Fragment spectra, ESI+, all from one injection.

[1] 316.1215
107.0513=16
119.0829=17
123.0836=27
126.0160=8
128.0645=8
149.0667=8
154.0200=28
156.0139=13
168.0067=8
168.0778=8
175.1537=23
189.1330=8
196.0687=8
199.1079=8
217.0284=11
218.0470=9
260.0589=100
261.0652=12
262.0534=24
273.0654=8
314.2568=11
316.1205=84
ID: Tentatively Bumetrizole, Cc1cc(-n2nc3ccc(Cl)cc3n2)c(O)c(C(C)(C)C)c1 (C17H18ClN3O, [M+H]+). Elutes at 494 s.

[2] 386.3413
95.0853=1 = C7H11+
97.0520=1
105.0575=1
121.1040=2
123.1194=2
126.0891=1
135.1162=3 = C10H15+
147.1161=2 = C11H15+
148.1079=1
164.1492=1
173.1174=1
177.1590=2
189.1676=2
194.1536=2 = C12H20NO+
221.9971=1
257.2277=2 = C19H29+
259.2415=1 = C19H31+
304.2638=23 = C20H34NO+ (loss of C6H10)
305.2658=3
306.2746=1
384.3270=2
386.3415=100 = C26H44NO+ (precursor)
ID: Ion formula probably C26H44NO+. Confidence 0.86. Elutes at 496 s.
Chance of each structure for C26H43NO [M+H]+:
C=C1CCC2C(CC)(CCC3C(C)(C(=O)NC4CCCCC4)CCCC23C)C1 (0.20)
C=CC1(C)CCC2C(CCC3C(C)(C(=O)NC4CCCCC4)CCCC23C)C1 (0.07)
CC1CCC2C(CCC3C2CCC2(C)C(C(=O)NC4CCCCC4)CCC32)C1 (0.04)
other (0.69)

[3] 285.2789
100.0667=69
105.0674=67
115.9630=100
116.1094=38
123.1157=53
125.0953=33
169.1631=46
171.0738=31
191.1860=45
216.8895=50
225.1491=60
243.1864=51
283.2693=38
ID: Ion formula probably C18H37O2+. Elutes at 498 s.

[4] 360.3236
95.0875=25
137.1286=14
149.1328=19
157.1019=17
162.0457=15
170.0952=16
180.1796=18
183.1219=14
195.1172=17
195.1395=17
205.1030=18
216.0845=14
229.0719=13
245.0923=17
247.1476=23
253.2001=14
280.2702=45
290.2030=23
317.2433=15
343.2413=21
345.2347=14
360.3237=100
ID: Ion formula probably C22H43NNaO+. This ion alone may not settle the call. Much of the strong signal is not assigned to this ion. Elutes at 499 s.

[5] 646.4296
161.1320=4 = C12H17+
207.1350=5 = C11H20NaO2+
216.1383=6 = C14H18NO+
234.1485=11 = C14H20NO2+
244.1335=4 = C15H18NO2+
262.1438=11 = C15H20NO3+
280.1533=19
281.1504=5 = C17H22NaO2+
302.1327=4
310.3076=5 = C20H40NO+
312.3266=14 = C20H42NO+
338.3408=15 = C22H44NO+
414.2578=9
474.2834=15 = C25H41NNaO6+
475.2911=10
526.3915=4 = C33H52NO4+
534.3096=12
586.4072=38 = C33H57NNaO6+ (loss of C2H4O2)
587.4155=10
588.4077=5
644.4213=6
646.4278=100
ID: Ion formula probably C35H61NNaO8+. Confidence 0.69. Elutes at 503 s.

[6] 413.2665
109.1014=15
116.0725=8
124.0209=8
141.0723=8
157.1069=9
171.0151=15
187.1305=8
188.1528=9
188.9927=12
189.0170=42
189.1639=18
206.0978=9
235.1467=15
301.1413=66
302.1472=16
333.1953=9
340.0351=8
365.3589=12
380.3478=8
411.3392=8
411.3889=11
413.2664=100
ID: Composition C24H38NaO4+; not identified further. Elutes at 509 s.

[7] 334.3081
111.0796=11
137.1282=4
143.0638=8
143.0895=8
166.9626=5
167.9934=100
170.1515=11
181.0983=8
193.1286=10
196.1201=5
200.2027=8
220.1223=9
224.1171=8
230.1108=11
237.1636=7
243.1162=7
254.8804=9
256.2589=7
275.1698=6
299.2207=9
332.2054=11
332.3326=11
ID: Ion formula probably C20H41NNaO+. This ion alone may not settle the call. Much of the strong signal is not assigned to this ion. Elutes at 512 s.

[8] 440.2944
119.0857=9 = C9H11+
168.0052=4
201.1399=5
203.0264=3
203.1765=4
227.1808=4 = C17H23+
235.2140=4
257.2247=5 = C19H29+
269.2175=4
272.2235=4
280.1693=29 = C19H22NO+
281.1749=10
341.2317=4
358.2148=15 = C25H28NO+ (loss of C6H10)
359.2178=7
362.2473=18 = C25H32NO+ (loss of C6H6)
363.2541=4
437.2856=4
437.3411=3
438.3470=4
438.3947=4
440.2936=100 = C31H38NO+ (precursor)
ID: Tentatively CC(C)(c1ccccc1)c1cc(C=NC2CCCCC2)c(O)c(C(C)(C)c2ccccc2)c1 (C31H37NO, [M+H]+). Likely class: Benzene and substituted derivatives. A better scan would help confirm this. Confidence 0.50. Elutes at 513 s.
Chance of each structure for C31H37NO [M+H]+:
CC(C)(c1ccccc1)c1cc(C=NC2CCCCC2)c(O)c(C(C)(C)c2ccccc2)c1 (0.50)
other (0.50)

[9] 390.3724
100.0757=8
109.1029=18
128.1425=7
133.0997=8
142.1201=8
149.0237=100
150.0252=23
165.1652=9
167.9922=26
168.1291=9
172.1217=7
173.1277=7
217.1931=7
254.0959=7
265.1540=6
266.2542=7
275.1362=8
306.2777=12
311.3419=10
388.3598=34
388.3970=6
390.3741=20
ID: Fragments with one fitting formula: 128.1425 C8H18N+. Elutes at 516 s.

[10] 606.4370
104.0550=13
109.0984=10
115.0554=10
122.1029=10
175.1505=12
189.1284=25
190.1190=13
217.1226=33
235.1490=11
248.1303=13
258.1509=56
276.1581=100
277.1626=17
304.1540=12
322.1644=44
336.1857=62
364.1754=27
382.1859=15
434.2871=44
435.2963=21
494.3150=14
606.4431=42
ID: Fragments with one fitting formula: 115.0554 C9H7+. Elutes at 517 s.

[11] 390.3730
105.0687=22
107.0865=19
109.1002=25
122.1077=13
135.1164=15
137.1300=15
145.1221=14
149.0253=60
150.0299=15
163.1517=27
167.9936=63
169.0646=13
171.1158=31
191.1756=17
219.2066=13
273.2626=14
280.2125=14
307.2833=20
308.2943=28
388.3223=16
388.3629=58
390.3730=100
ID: Fragments with one fitting formula: 107.0865 C8H11+. Elutes at 520 s.

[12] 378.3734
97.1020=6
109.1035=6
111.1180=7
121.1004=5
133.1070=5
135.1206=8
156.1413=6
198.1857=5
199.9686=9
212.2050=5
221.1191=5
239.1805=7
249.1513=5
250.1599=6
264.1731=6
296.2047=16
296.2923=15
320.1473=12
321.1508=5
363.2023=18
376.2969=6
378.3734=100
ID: Ion formula probably C25H48NO+. A better scan would help confirm this. Elutes at 522 s.

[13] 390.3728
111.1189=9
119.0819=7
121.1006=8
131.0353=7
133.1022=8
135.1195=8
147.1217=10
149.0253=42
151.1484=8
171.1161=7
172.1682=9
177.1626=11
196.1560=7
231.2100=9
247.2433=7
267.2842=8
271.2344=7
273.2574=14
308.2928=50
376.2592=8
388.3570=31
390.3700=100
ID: Fragments with one fitting formula: 151.1484 C11H19+, 133.1022 C10H13+. Elutes at 522 s.

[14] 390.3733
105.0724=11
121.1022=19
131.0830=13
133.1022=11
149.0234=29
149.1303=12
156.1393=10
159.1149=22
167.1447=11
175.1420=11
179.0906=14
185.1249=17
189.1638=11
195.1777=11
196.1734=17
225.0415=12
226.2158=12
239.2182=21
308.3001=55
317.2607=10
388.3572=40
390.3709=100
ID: Fragments with one fitting formula: 156.1393 C9H18NO+, 133.1022 C10H13+, 121.1022 C9H13+. Elutes at 523 s.

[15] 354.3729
102.0983=1
116.1066=1
116.1320=1
125.1398=1
143.0849=1
144.1373=2
145.0997=1
166.9911=1
170.1556=1
199.9641=1
228.2329=1
270.2791=7 = C17H36NO+ (loss of C6H12)
271.2816=3
284.2953=39 = C18H38NO+ (loss of C5H10)
285.2953=8
312.3310=1
352.3585=3
354.3729=100 = C23H48NO+ (precursor)
ID: Likely formula C23H47NO ([M+H]+, ion C23H48NO+). Likely class: Fatty Acyls. A better scan would help confirm this. Confidence 0.92. Elutes at 525 s.
Chance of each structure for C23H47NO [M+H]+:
amylamine-C18:0, CCCCCCCCCCCCCCCCCC(=O)NCCCCC (0.20)
N-(3-methylbutyl)octadecanamide, CCCCCCCCCCCCCCCCCC(=O)NCCC(C)C (0.12)
CCCCCCCCCCCCCCCCCC(=O)NCC(C)CC (in silico) (0.08)
other (0.60)

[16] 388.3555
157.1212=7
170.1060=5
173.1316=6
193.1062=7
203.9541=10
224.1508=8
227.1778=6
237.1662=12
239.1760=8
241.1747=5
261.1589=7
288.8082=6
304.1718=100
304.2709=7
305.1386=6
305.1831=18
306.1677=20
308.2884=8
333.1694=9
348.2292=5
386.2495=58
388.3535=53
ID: Ion formula probably C26H46NO+. A better scan would help confirm this. Much of the strong signal is not assigned to this ion. Elutes at 529 s.

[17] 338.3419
100.0795=4
102.0947=4
103.0776=5
107.0900=4
109.1055=4
113.1358=6
143.0940=3
163.1478=3
167.9970=4
168.0133=3
168.9930=3
170.1074=6
186.1801=3
199.1491=3
218.1208=3
224.1383=3
244.2390=4
256.2629=100 = C16H34NO+ (loss of C6H10)
257.2636=26
284.2962=6 = C18H38NO+ (loss of C4H6)
336.2559=6
338.3406=27 = C22H44NO+ (precursor)
ID: Likely formula C22H43NO ([M+H]+, ion C22H44NO+). Confidence 0.83. Elutes at 532 s.

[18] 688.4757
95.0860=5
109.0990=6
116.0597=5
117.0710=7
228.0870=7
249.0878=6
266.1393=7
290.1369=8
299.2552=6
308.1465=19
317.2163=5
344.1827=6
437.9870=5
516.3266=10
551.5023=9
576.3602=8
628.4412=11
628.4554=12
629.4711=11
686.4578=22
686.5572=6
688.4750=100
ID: Precursor loses C2H4O2 to 628.4554. Fragments with one fitting formula: 117.0710 C9H9+, 95.0860 C7H11+. Ranked ion formulas (unconfirmed): C38H67NNaO8+ 0.11. Elutes at 532 s.

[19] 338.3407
95.0872=10
102.0926=3
109.1013=3
109.1148=4
110.1010=4
116.1041=4
124.1228=3
137.1314=3
150.1366=3
172.1762=4
173.1335=3
215.1343=3
219.2117=4
224.1237=3
256.2625=100 = C16H34NO+ (loss of C6H10)
257.2664=18
268.2660=3
274.2658=2
278.2868=3
298.3095=3
336.2557=3
338.3415=30 = C22H44NO+ (precursor)
ID: Tentatively N-cyclohexylhexadecanamide, CCCCCCCCCCCCCCCC(=O)NC1CCCCC1 or a related isomer (C22H43NO, [M+H]+). A better scan would help confirm this. Confidence 0.67. Elutes at 532 s.
Chance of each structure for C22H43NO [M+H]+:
N-cyclohexylhexadecanamide, CCCCCCCCCCCCCCCC(=O)NC1CCCCC1 (0.67)
other (0.33)

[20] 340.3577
96.0961=4
97.1075=4
102.0902=5 = C5H12NO+
116.1102=4
131.0860=4
132.0833=3
135.1180=2
139.1180=3
159.1191=6
187.1481=4
200.1972=5
209.8290=3
242.2516=2
256.2638=100 = C16H34NO+ (loss of C6H12)
256.8649=2
257.2654=9
281.1331=5
284.2653=3
284.3015=2
296.1416=3
338.3391=32
340.3581=89 = C22H46NO+ (precursor)
ID: Likely formula C22H45NO ([M+H]+, ion C22H46NO+). A better scan would help confirm this. Confidence 0.87. Elutes at 538 s.
Chance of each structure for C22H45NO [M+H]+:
N-hexylhexadecanamide, CCCCCCCCCCCCCCCC(=O)NCCCCCC (0.37)
other (0.63)

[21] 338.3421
97.1021=4 = C7H13+
109.1004=4 = C8H13+
116.1047=3
164.8755=3
167.9959=53
168.9966=7
169.8717=3
169.9609=3
169.9839=7
186.1818=5
195.1827=3
209.1166=4
209.2038=3
221.1325=3
224.1061=4
224.1267=4
256.2653=100 = C16H34NO+ (loss of C6H10)
256.3018=4
257.2654=21
336.2672=5
336.3283=3
338.3441=22 = C22H44NO+ (precursor)
ID: Ion formula probably C22H44NO+. Confidence 0.89. Elutes at 541 s.

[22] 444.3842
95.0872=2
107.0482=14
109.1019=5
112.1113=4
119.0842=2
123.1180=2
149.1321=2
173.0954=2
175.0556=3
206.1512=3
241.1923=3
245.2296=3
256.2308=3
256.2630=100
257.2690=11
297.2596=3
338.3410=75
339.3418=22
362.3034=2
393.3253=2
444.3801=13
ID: Ranked ion formulas (unconfirmed): C29H50NO2+ 0.76. Top candidate: [M+H]+ of C29H49NO2. If C29H50NO2+: fragments: 338.3410 C22H44NO+, 256.2630 C16H34NO+, 112.1113 C7H14N+, 109.1019 C8H13+, 107.0482 C7H7O+. Elutes at 542 s.

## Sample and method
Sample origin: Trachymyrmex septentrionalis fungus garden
MS platform: maXis
Preparation in this study: Fungus gardens extracted with dichloromethane:methanol 2:1; UltiMate 3000 UPLC, Kinetex C18 1.7 um 50x2.1 mm column, maXis Q-TOF, ESI positive.
Material: fungus garden
Latitude and longitude as deposited: 34.58 N, 78.45 W
Extract: dichloromethane-methanol 2:1
Method: reverse phase C18, ESI positive, maXis Q-TOF
Title: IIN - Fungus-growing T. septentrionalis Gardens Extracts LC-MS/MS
